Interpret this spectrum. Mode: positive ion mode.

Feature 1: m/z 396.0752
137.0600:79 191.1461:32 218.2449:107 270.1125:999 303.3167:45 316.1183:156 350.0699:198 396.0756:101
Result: Mass differences fit CH2O2 to 350.0699, SO3 to 316.1183. Retention 122 s.

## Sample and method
Source: Ulva
MS platform: Q Exactive HF
Study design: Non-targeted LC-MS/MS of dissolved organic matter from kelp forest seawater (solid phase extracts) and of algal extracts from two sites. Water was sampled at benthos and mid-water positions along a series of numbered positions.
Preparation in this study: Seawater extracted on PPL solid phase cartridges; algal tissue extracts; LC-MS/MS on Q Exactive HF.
Sample metadata: setting: kelp forest site 2; material: algal tissue extract
Data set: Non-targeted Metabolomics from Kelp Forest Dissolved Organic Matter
